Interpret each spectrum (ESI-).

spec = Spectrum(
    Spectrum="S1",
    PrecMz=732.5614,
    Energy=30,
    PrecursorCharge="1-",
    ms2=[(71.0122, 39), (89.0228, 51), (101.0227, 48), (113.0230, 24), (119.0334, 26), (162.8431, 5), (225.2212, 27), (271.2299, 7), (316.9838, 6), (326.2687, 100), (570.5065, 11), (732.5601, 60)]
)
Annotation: Ion C40H78NO10-, likely [M-H]- of C40H79NO10; structure open. It comes off at 277 s.
Peak formulas, by exact mass: m/z 732.5601 C40H78NO10- precursor; m/z 570.5065 C34H68NO5-; m/z 326.2687 C19H36NO3-; m/z 225.2212 C15H29O-; m/z 119.0334 C4H7O4-; m/z 113.0230 C5H5O3-

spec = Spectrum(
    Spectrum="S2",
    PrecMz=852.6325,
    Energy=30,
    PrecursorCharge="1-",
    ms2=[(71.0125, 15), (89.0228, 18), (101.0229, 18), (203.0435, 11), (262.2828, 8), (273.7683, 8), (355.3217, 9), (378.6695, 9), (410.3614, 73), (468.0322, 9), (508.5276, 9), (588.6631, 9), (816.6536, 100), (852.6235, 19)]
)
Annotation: A weak lead: HexCer 40:0;O4, C46H91NO10, [M+Cl]-. This ion alone may not settle the call. It comes off at 395 s.
Peak formulas, by exact mass: m/z 852.6235 C46H91ClNO10- precursor; m/z 816.6536 C46H90NO10- (loss of HCl); m/z 410.3614 C25H48NO3-; m/z 101.0229 C4H5O3-; m/z 71.0125 C3H3O2-

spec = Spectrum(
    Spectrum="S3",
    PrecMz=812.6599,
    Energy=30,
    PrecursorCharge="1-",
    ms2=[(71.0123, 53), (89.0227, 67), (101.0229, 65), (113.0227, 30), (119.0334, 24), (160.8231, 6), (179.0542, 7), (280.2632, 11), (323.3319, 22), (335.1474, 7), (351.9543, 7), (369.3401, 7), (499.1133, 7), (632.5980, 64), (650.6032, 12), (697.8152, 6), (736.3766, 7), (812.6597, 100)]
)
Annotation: Ion formula C47H90NO9-; adduct and structure open. It comes off at 431 s.
Peak formulas, by exact mass: m/z 812.6597 C47H90NO9- precursor; m/z 650.6032 C41H80NO4-; m/z 632.5980 C41H78NO3-; m/z 335.1474 C18H23O6-; m/z 280.2632 C18H34NO-; m/z 179.0542 C6H11O6-; m/z 119.0334 C4H7O4-; m/z 113.0227 C5H5O3-; m/z 101.0229 C4H5O3-

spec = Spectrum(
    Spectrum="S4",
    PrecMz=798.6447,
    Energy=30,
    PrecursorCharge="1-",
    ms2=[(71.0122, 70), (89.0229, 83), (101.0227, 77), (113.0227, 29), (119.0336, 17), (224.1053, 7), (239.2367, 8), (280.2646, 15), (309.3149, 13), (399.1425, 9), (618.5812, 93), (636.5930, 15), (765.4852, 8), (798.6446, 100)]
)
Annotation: Probably HexCer 40:1;O3, C46H89NO9, as [M-H]-. It comes off at 412 s.
Peak formulas, by exact mass: m/z 798.6446 C46H88NO9- precursor; m/z 636.5930 C40H78NO4-; m/z 618.5812 C40H76NO3-; m/z 309.3149 C21H41O-; m/z 239.2367 C16H31O-; m/z 224.1053 C15H14NO-; m/z 119.0336 C4H7O4-; m/z 113.0227 C5H5O3-; m/z 89.0229 C3H5O3-

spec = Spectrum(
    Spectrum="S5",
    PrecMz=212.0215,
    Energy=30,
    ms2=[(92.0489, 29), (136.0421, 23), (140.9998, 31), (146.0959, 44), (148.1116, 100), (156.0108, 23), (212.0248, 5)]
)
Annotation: No confident match or formula. The spectrum may be mixed. It comes off at 347 s.

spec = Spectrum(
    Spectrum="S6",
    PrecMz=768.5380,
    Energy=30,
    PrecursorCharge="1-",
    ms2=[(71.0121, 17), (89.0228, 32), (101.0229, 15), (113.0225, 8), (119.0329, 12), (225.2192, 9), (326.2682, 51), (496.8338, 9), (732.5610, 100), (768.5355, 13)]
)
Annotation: Probably HexCer 34:0;O4, C40H79NO10, as [M+Cl]-. This ion alone may not settle the call. It comes off at 277 s.
Peak formulas, by exact mass: m/z 768.5355 C40H79ClNO10- precursor; m/z 732.5610 C40H78NO10- (loss of HCl); m/z 326.2682 C19H36NO3-; m/z 101.0229 C4H5O3-

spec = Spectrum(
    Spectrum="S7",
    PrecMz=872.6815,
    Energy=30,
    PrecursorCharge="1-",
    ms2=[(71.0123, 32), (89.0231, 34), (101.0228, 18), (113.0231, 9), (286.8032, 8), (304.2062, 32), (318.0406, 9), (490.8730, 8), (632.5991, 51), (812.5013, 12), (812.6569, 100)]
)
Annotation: Ion C49H94NO11-, likely [M+HCOO]- of C48H93NO9; structure open. It comes off at 431 s.
Peak formulas, by exact mass: m/z 812.6569 C47H90NO9- (loss of C2H4O2); m/z 304.2062 C22H26N-; m/z 113.0231 C5H5O3-; m/z 101.0228 C4H5O3-; m/z 89.0231 C3H5O3-

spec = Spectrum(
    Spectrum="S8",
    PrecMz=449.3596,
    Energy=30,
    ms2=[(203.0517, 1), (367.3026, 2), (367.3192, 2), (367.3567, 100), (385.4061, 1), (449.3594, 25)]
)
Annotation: Ranked ion formulas (unconfirmed): C28H49O4- 0.50. The spectrum may be mixed. It comes off at 308 s.

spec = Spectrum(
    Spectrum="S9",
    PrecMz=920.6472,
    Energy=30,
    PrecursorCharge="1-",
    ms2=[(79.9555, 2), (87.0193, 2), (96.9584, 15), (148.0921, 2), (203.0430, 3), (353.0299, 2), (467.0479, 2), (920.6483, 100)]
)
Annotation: Tentative composition C49H94NO12S-. It comes off at 368 s.

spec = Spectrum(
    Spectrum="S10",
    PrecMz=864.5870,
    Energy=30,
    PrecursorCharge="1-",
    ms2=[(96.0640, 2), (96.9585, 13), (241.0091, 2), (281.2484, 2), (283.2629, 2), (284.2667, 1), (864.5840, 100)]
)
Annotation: A weak lead: SHexCer 39:1;O3, C45H87NO12S, [M-H]-. It comes off at 302 s.
Peak formulas, by exact mass: m/z 864.5840 C45H86NO12S- precursor; m/z 283.2629 C18H35O2-; m/z 281.2484 C18H33O2-; m/z 96.9585 HO4S-

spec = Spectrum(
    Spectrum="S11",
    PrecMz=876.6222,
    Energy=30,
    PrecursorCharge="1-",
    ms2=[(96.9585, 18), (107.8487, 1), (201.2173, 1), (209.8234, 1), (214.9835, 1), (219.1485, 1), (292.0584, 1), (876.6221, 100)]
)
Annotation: Probably SHexCer 41:1;O2, C47H91NO11S, as [M-H]-. It comes off at 341 s.
Peak formulas, by exact mass: m/z 876.6221 C47H90NO11S- precursor; m/z 96.9585 HO4S-

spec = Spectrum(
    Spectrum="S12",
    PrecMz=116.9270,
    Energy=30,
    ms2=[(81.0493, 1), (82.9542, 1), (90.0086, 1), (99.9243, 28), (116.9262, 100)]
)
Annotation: Likely inorganic or metal-containing ion. It comes off at 769 s.

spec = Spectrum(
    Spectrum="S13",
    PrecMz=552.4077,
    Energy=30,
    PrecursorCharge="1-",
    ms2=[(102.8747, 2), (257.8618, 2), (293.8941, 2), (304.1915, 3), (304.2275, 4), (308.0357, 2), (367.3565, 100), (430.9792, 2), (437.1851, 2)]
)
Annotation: Ranked ion formulas (unconfirmed): C32H58NO4S- 0.11. It comes off at 308 s.

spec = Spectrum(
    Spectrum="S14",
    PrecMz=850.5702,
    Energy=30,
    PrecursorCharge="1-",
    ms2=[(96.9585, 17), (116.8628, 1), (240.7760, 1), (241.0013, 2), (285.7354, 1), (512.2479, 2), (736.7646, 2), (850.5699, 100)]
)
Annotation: Probably SHexCer 38:1;O3, C44H85NO12S, as [M-H]-. It comes off at 286 s.
Peak formulas, by exact mass: m/z 850.5699 C44H84NO12S- precursor; m/z 512.2479 C22H42NO10S-; m/z 241.0013 C6H9O8S-; m/z 96.9585 HO4S-

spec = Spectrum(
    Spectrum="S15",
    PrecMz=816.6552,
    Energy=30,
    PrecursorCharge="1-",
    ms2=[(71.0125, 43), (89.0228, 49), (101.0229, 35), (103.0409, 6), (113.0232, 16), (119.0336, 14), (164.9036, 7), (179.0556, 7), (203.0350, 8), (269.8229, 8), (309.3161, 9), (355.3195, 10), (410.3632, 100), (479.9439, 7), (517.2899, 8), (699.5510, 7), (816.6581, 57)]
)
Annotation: Not annotated. It comes off at 394 s.

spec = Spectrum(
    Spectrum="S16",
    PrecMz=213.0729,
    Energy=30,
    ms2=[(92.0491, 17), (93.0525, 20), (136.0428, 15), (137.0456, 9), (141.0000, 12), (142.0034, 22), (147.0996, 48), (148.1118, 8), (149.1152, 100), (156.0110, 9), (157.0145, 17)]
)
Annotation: No annotation. The spectrum may be mixed. It comes off at 639 s.

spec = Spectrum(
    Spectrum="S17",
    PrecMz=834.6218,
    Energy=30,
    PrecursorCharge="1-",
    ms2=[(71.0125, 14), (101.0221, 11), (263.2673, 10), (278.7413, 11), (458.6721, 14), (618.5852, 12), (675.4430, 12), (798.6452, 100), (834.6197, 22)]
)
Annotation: Probably HexCer 40:1;O3, C46H89NO9, as [M+Cl]-. This ion alone may not settle the call. It comes off at 412 s.
Peak formulas, by exact mass: m/z 834.6197 C46H89ClNO9- precursor; m/z 798.6452 C46H88NO9- (loss of HCl); m/z 675.4430 C36H66ClNO8-•; m/z 71.0125 C3H3O2-

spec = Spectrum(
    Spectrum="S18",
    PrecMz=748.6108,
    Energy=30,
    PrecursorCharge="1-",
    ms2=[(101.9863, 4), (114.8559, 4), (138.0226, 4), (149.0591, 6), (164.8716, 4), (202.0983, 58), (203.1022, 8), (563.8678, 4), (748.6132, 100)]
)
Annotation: Tentative composition C53H79O2-. The selected precursor is its M+1 isotope peak. It comes off at 569 s.

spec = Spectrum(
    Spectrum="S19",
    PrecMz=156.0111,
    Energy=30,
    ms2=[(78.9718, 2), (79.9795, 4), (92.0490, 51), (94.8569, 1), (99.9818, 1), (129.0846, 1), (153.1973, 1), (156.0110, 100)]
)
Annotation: Ranked ion formulas (unconfirmed): C6H6NO2S- 0.60. The first would be C6H7NO2S as [M-H]-. It comes off at 768 s.

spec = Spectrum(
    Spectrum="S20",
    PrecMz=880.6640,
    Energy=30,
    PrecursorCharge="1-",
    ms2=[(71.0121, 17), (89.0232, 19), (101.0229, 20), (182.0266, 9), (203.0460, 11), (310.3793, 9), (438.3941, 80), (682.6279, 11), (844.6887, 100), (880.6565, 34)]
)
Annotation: Tentative composition C48H95ClNO10-. This ion alone may not settle the call. It comes off at 434 s.
Peak formulas, by exact mass: m/z 880.6565 C48H95ClNO10- precursor; m/z 682.6279 C42H84NO5-; m/z 438.3941 C27H52NO3-; m/z 203.0460 C9H12ClO3-; m/z 101.0229 C4H5O3-; m/z 89.0232 C3H5O3-

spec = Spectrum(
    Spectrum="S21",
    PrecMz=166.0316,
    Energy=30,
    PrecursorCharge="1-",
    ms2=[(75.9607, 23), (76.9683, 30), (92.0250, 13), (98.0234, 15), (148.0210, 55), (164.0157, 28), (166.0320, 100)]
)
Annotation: Precursor loses H2O to 148.0210. It comes off at 762 s.

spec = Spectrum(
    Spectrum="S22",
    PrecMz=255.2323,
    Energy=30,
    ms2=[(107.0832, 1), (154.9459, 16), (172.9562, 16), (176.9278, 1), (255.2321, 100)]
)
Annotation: Tentative composition C16H31O2-. It comes off at 780 s.

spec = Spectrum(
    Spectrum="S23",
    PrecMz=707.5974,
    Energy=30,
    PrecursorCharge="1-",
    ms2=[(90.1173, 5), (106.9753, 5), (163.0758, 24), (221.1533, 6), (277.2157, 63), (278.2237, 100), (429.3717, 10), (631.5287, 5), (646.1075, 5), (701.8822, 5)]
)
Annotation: Ranked ion formulas (unconfirmed): C47H79O4- 0.61. The first would be C47H80O4 as [M-H]-. Assuming C47H79O4-: fragments: 429.3717 C29H49O2-, 277.2157 C18H29O2-, 221.1533 C14H21O2-, 163.0758 C10H11O2-. It comes off at 467 s.

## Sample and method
Organism: Homo sapiens
Mass spectrometer: Thermo Q Exactive Plus Orbitrap
Method: CSH, negative mode
Material: jejunum lumen supernatant
Time: time point 15
This injection: factor: Time point 15
Study: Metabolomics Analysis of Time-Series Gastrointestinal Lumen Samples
